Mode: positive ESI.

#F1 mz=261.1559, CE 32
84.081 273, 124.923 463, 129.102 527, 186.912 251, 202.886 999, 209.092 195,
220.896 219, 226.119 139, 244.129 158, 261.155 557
Tentative composition C10H21N4O4+. This ion alone may not settle the call. Some main peaks are unassigned, so the spectrum may be mixed. The spectrum may be mixed. Elutes at 0.6 min.

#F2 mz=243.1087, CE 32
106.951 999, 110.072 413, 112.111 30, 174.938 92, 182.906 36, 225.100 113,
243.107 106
Composition C9H15N4O4+; not identified further. Some main peaks are unassigned, so the spectrum may be mixed. The spectrum may be mixed. Elutes at 0.6 min.

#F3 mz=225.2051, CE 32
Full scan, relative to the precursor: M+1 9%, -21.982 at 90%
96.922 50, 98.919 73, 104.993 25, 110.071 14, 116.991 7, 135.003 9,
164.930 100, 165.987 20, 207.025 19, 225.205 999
Composition C10H26N4Na+; not identified further. This ion alone may not settle the call. Elutes at 0.6 min.

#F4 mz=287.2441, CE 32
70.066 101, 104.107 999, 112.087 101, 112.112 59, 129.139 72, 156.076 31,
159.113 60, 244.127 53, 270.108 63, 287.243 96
[M+H]+ of C14H30N4O2; best candidate, uncertain: N1,N12-Diacetylspermine, CC(=O)NCCCNCCCCNCCCNC(C)=O. This scan alone may not settle the call. Elutes at 0.6 min.
Ranked candidates for C14H30N4O2 [M+H]+: N1,N12-Diacetylspermine, CC(=O)NCCCNCCCCNCCCNC(C)=O, p=62%; none of these, p=38%
Peaks: 70.066: C4H8N+; 104.107: C5H14NO+; 112.087: C5H10N3+; 112.112: C7H14N+; 129.139: C7H17N2+; 159.113: C7H15N2O2+; 287.243: C14H31N4O2+ precursor

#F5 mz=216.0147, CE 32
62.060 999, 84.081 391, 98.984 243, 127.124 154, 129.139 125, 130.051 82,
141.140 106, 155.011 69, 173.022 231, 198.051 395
Likely inorganic or metal-containing ion. This scan alone may not settle the call. Elutes at 0.7 min.

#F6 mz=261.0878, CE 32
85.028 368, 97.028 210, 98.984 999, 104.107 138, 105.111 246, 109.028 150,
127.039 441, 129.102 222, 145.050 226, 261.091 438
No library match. Formula candidates: C8H18N2NaO4S+ (score 0.12, explains 80%). Fragments with one fitting formula: 145.050 C6H9O4+, 127.039 C6H7O3+, 109.028 C6H5O2+, 97.028 C5H5O2+, 85.028 C4H5O2+. The spectrum may be mixed. Elutes at 0.7 min.

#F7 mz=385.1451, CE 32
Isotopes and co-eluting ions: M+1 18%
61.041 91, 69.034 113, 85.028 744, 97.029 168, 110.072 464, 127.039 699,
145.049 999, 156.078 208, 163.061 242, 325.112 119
Tentative composition C13H25N2O11+. Class: Organooxygen compounds. Elutes at 0.7 min.
Peaks: 69.034: C4H5O+; 85.028: C4H5O2+; 97.029: C5H5O2+; 127.039: C6H7O3+; 145.049: C6H9O4+; 163.061: C6H11O5+; 325.112: C12H21O10+ (CH4N2O lost)

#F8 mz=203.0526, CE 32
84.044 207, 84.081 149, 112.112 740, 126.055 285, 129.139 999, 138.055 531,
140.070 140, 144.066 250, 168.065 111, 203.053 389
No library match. No confident formula. Fragments with one fitting formula: 138.055 C7H8NO2+, 126.055 C6H8NO2+, 84.044 C4H6NO+. Possible markers: 84.044 (glutamate or glutamine fragment). The spectrum may be mixed. Elutes at 0.7 min.

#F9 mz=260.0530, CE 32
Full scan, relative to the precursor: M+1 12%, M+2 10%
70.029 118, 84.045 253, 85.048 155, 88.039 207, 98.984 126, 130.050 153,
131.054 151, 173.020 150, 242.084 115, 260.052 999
[M+H]+ of C6H14NO8P; best candidate, uncertain: glycero-3-phosphoserine, NC(COP(=O)(O)OCC(O)CO)C(=O)O. Class: Glycerophospholipids. Elutes at 0.7 min.
Ranked candidates for C6H14NO8P [M+H]+: glycero-3-phosphoserine, NC(COP(=O)(O)OCC(O)CO)C(=O)O, p=52%; NC(COP(=O)(O)OC(CO)CO)C(=O)O, p=6%; none of these, p=42%
Peaks: 70.029: C3H4NO+; 84.045: C4H6NO+; 88.039: C3H6NO2+; 98.984: H4O4P+; 130.050: C5H8NO3+; 173.020: C3H10O6P+ (C3H5NO2 lost); 260.052: C6H15NO8P+ precursor

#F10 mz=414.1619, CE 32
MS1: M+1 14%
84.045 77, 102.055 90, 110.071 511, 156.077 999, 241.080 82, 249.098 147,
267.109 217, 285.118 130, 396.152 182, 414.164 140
[M+H]+ of C16H23N5O8; a weak lead is NC(CCC(=O)O)C(=O)NC(CCC(=O)O)C(=O)NC(Cc1cnc[nH]1)C(=O)O or something close to it. Class: Polypeptides. Elutes at 0.7 min.
Ranked candidates for C16H23N5O8 [M+H]+: NC(CCC(=O)O)C(=O)NC(CCC(=O)O)C(=O)NC(Cc1cnc[nH]1)C(=O)O, p=64%; none of these, p=36%
Peaks: 84.045: C4H6NO+; 102.055: C4H8NO2+; 110.071: C5H8N3+; 156.077: C6H10N3O2+; 396.152: C16H22N5O7+ (H2O lost); 414.164: C16H24N5O8+ precursor

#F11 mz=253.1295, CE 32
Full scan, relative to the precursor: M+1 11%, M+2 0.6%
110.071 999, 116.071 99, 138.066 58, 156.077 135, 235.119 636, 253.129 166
[M+H]+ of C11H16N4O3; a weak lead is Histidylproline, NC(Cc1c[nH]cn1)C(=O)N1CCCC1C(=O)O or something close to it. Class: Carboxylic acids and derivatives. Elutes at 0.8 min.
Ranked candidates for C11H16N4O3 [M+H]+: Histidylproline, NC(Cc1c[nH]cn1)C(=O)N1CCCC1C(=O)O, p=54%; Pro-His, O=C(O)C(Cc1cnc[nH]1)NC(=O)C1CCCN1, p=3%; none of these, p=43%
Peaks: 110.071: C5H8N3+; 116.071: C5H10NO2+; 138.066: C6H8N3O+; 156.077: C6H10N3O2+ (C5H7NO lost); 235.119: C11H15N4O2+ (H2O lost); 253.129: C11H17N4O3+ precursor

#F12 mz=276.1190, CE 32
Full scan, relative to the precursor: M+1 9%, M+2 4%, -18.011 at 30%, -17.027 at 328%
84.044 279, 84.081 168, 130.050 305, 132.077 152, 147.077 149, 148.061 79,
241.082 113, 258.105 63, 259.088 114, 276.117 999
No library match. No confident formula. Mass differences fit H2O + NH3 to 241.082, C5H7NO3 to 147.077. Fragments with one fitting formula: 148.061 C5H10NO4+, 147.077 C5H11N2O3+, 130.050 C5H8NO3+, 84.081 C5H10N+, 84.044 C4H6NO+. Possible markers: 84.081 (lysine or pipecolate immonium), 84.044 (glutamate or glutamine fragment). Elutes at 0.8 min.

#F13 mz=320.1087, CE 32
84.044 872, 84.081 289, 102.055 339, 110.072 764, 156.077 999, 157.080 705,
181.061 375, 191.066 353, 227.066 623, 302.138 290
[M+H]+ of C11H17N3O8; a weak lead is Glutamyl-aspartyl-glycine, NC(CCC(=O)O)C(=O)NC(CC(=O)O)C(=O)NCC(=O)O or something close to it. The spectrum may be mixed. Elutes at 0.8 min.
Ranked candidates for C11H17N3O8 [M+H]+: Glutamyl-aspartyl-glycine, NC(CCC(=O)O)C(=O)NC(CC(=O)O)C(=O)NCC(=O)O, p=38%; none of these, p=62%
Peaks: 84.044: C4H6NO+; 84.081: C5H10N+; 102.055: C4H8NO2+; 110.072: C5H8N3+; 156.077: C6H10N3O2+; 181.061: C8H9N2O3+; 191.066: C6H11N2O5+; 227.066: C9H11N2O5+ (C2H7NO3 lost)

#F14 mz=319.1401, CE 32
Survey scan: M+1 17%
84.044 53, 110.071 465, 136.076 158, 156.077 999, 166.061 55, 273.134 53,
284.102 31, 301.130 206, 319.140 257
[M+H]+ of C15H18N4O4; probably YH dipeptide, NC(Cc1ccc(O)cc1)C(=O)NC(Cc1cnc[nH]1)C(=O)O or a near isomer. Elutes at 0.8 min.
Ranked candidates for C15H18N4O4 [M+H]+: YH dipeptide, NC(Cc1ccc(O)cc1)C(=O)NC(Cc1cnc[nH]1)C(=O)O, p=75%; none of these, p=25%
Peaks: 84.044: C4H6NO+; 110.071: C5H8N3+; 136.076: C8H10NO+; 156.077: C6H10N3O2+; 166.061: C7H8N3O2+; 301.130: C15H17N4O3+ (H2O lost); 319.140: C15H19N4O4+ precursor

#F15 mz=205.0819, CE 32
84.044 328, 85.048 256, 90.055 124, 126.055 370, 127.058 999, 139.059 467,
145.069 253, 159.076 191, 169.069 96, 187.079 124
Composition C7H13N2O5+; not identified further. This scan alone may not settle the call. Some main peaks are unassigned, so the spectrum may be mixed. The spectrum may be mixed. Elutes at 0.8 min.

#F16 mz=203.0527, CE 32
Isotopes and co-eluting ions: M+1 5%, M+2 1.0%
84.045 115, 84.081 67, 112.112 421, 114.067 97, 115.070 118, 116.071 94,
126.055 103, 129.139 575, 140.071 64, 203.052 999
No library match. No confident formula. Fragments with one fitting formula: 126.055 C6H8NO2+, 84.045 C4H6NO+. Possible markers: 84.045 (glutamate or glutamine fragment). Elutes at 0.8 min.

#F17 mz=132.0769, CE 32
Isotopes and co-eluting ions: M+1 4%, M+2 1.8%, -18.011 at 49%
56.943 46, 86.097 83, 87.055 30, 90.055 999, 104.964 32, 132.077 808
[M+H]+ of C4H9N3O2, probably Creatine, CN(CC(=O)O)C(=N)N. Class: Carboxylic acids and derivatives. Elutes at 0.8 min.
Ranked candidates for C4H9N3O2 [M+H]+: Creatine, CN(CC(=O)O)C(=N)N, p=76%; none of these, p=24%
Peaks: 90.055: C3H8NO2+ (CH2N2 lost); 132.077: C4H10N3O2+ precursor

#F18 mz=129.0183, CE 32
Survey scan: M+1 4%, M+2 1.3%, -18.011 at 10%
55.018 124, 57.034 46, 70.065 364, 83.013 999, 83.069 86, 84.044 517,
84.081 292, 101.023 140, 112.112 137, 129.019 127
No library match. No confident formula. Mass differences fit CO to 101.023, CH2O2 to 83.013, C2H2O3 to 55.018. Fragments with one fitting formula: 101.023 C4H5O3+, 83.013 C4H3O2+, 55.018 C3H3O+. Elutes at 0.8 min.

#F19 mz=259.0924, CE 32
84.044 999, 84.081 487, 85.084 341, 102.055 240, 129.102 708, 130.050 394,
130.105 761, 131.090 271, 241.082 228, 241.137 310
C10H15N2O6+; most likely C10H14N2O6 as [M+H]+. No structure assigned. The spectrum may be mixed. Elutes at 0.8 min.
Peaks: 84.044: C4H6NO+; 84.081: C5H10N+; 102.055: C4H8NO2+; 129.102: C6H13N2O+; 130.050: C5H8NO3+; 241.082: C10H13N2O5+ (H2O lost)

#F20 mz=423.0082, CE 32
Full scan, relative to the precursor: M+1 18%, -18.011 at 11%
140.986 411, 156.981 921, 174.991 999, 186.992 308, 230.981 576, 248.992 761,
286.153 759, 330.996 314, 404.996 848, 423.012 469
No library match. No confident formula. Elutes at 0.8 min.

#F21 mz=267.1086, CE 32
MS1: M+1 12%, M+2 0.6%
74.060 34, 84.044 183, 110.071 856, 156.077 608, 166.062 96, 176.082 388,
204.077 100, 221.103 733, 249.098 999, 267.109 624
[M+H]+ of C11H14N4O4; a weak lead is O=C1CCC(C(=O)NC(Cc2cnc[nH]2)C(=O)O)N1 or something close to it. Class: Carboxylic acids and derivatives. Elutes at 0.8 min.
Ranked candidates for C11H14N4O4 [M+H]+: O=C1CCC(C(=O)NC(Cc2cnc[nH]2)C(=O)O)N1, p=61%; none of these, p=39%
Peaks: 84.044: C4H6NO+; 110.071: C5H8N3+; 156.077: C6H10N3O2+; 166.062: C7H8N3O2+; 176.082: C9H10N3O+ (C2H5NO3 lost); 204.077: C10H10N3O2+ (CH5NO2 lost); 221.103: C10H13N4O2+ (CH2O2 lost); 249.098: C11H13N4O3+ (H2O lost); 267.109: C11H15N4O4+ precursor

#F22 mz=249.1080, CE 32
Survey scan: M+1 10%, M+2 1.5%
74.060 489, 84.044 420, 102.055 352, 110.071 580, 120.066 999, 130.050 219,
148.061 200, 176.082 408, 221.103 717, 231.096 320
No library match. No confident formula. Mass differences fit C5H7NO3 to 120.066. Fragments with one fitting formula: 130.050 C5H8NO3+, 120.066 C4H10NO3+, 110.071 C5H8N3+, 102.055 C4H8NO2+, 84.044 C4H6NO+, 74.060 C3H8NO+. Possible markers: 110.071 (histidine immonium), 84.044 (glutamate or glutamine fragment). Elutes at 0.8 min.

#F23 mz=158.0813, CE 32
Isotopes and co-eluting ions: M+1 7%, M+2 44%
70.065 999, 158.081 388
C7H12NO3+; most likely C7H11NO3 as [M+H]+. No structure assigned. Class: Carboxylic acids and derivatives. Elutes at 0.8 min.
Ranked candidates for C7H11NO3 [M+H]+: N-acetylproline, CC(=O)N1CCCC1C(=O)O, p=24%; (1-acetylpyrrolidin-2-yl) formate, CC(=O)N1CCCC1OC=O, p=4%; none of these, p=72%
Peaks: 70.065: C4H8N+ (C3H4O3 lost); 158.081: C7H12NO3+ precursor

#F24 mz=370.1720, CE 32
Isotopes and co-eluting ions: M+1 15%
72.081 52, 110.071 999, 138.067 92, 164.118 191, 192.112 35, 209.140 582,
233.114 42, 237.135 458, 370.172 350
[M+H]+ of C15H23N5O6; a weak lead is CC(C)C(NC(=O)C(N)Cc1cnc[nH]1)C(=O)NC(CC(=O)O)C(=O)O or something close to it. Class: Polypeptides. Elutes at 0.8 min.
Ranked candidates for C15H23N5O6 [M+H]+: CC(C)C(NC(=O)C(N)Cc1cnc[nH]1)C(=O)NC(CC(=O)O)C(=O)O, p=53%; none of these, p=47%
Peaks: 72.081: C4H10N+; 110.071: C5H8N3+; 138.067: C6H8N3O+; 164.118: C9H14N3+; 209.140: C10H17N4O+; 233.114: C9H17N2O5+; 237.135: C11H17N4O2+; 370.172: C15H24N5O6+ precursor

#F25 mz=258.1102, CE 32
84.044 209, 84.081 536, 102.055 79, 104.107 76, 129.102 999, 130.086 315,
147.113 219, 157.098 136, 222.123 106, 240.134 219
Composition C8H21NO6P+; not identified further. The spectrum may be mixed. Elutes at 0.8 min.

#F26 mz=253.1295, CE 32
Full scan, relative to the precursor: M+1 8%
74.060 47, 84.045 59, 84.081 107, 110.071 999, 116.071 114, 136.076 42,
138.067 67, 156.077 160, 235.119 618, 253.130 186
[M+H]+ of C11H16N4O3; a weak lead is Histidylproline, NC(Cc1c[nH]cn1)C(=O)N1CCCC1C(=O)O or something close to it. Elutes at 0.9 min.
Ranked candidates for C11H16N4O3 [M+H]+: Histidylproline, NC(Cc1c[nH]cn1)C(=O)N1CCCC1C(=O)O, p=53%; Pro-His, O=C(O)C(Cc1cnc[nH]1)NC(=O)C1CCCN1, p=3%; none of these, p=44%
Peaks: 74.060: C3H8NO+; 84.045: C4H6NO+; 84.081: C5H10N+; 110.071: C5H8N3+; 116.071: C5H10NO2+; 136.076: C8H10NO+; 138.067: C6H8N3O+; 156.077: C6H10N3O2+ (C5H7NO lost); 235.119: C11H15N4O2+ (H2O lost); 253.130: C11H17N4O3+ precursor

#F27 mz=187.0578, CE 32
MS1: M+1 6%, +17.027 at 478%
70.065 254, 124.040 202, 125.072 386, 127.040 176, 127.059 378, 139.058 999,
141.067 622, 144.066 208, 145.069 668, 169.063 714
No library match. No confident formula. Fragments with one fitting formula: 141.067 C6H9N2O2+. Elutes at 0.9 min.

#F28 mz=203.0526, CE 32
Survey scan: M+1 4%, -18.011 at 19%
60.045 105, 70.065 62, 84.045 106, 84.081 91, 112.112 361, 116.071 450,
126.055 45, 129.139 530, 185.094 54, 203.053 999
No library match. No confident formula. Fragments with one fitting formula: 126.055 C6H8NO2+, 84.045 C4H6NO+, 60.045 C2H6NO+. Possible markers: 84.045 (glutamate or glutamine fragment). Elutes at 0.9 min.

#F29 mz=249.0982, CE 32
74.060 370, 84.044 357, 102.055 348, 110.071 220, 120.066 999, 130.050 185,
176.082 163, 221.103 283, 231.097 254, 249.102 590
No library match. Formula candidates: C11H13N4O3+ (score 0.84, explains 75%). If right, neutral C11H12N4O3, [M+H]+. If C11H13N4O3+: fragments: 221.103 C10H13N4O2+, 176.082 C9H10N3O+, 130.050 C5H8NO3+, 110.071 C5H8N3+, 102.055 C4H8NO2+, 84.044 C4H6NO+, 74.060 C3H8NO+. The spectrum may be mixed. Elutes at 0.9 min.

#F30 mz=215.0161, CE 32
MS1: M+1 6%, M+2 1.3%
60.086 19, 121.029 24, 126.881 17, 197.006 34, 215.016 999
Composition C6H8NaO7+; not identified further. Elutes at 0.9 min.

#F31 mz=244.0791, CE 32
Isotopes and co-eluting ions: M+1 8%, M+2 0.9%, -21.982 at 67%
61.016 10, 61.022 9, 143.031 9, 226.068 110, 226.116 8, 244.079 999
[M+Na]+ of C8H15NO6; best candidate, uncertain: N-Acetyl-D-Mannosamine, CC(=O)NC(C=O)C(O)C(O)C(O)CO. Class: Organooxygen compounds. Elutes at 0.9 min.
Ranked candidates for C8H15NO6 [M+Na]+: N-Acetyl-D-Mannosamine, CC(=O)NC(C=O)C(O)C(O)C(O)CO, p=68%; N-acetylglucosamine, CC(=O)NC1C(O)OC(CO)C(O)C1O, p=7%; none of these, p=25%
Peaks: 143.031: C4H8NaO4+; 226.068: C8H13NNaO5+ (H2O lost); 244.079: C8H15NNaO6+ precursor

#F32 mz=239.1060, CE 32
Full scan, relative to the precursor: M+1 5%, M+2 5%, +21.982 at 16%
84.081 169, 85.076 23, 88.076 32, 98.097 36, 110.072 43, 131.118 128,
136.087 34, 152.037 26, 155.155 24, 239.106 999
[M+H]+ of C8H18N2O4S; best candidate, uncertain: 4-(2-Hydroxyethyl)-1-piperazineethanesulfonic acid, O=S(=O)(O)CCN1CCN(CCO)CC1. This scan alone may not settle the call. Elutes at 0.9 min.
Ranked candidates for C8H18N2O4S [M+H]+: 4-(2-Hydroxyethyl)-1-piperazineethanesulfonic acid, O=S(=O)(O)CCN1CCN(CCO)CC1, p=54%; none of these, p=46%
Peaks: 84.081: C5H10N+; 85.076: C4H9N2+; 88.076: C4H10NO+; 98.097: C6H12N+; 131.118: C6H15N2O+; 152.037: C4H10NO3S+ (C4H9NO lost); 239.106: C8H19N2O4S+ precursor

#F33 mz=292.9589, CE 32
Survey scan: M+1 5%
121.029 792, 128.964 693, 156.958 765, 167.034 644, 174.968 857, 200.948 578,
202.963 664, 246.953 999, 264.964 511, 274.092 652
Probably not a sample metabolite as such: iron adduct ion, FeC7H9O9+. Elutes at 0.9 min.

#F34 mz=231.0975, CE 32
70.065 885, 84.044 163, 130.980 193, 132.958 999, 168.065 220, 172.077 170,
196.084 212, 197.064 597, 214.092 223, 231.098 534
C9H15N2O5+; most likely C9H14N2O5 as [M+H]+. No structure assigned. The spectrum may be mixed. Elutes at 0.9 min.

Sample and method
Source: Homo sapiens
Acquired on: Thermo Q Exactive HF-X Orbitrap
Preparation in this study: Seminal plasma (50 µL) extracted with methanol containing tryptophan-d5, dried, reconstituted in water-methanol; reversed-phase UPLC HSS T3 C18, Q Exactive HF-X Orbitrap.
Birth outcome: Not-live birth
Material: seminal plasma
Clinical group: normal semen quality
Run details: seminal quality: NSQ
Study: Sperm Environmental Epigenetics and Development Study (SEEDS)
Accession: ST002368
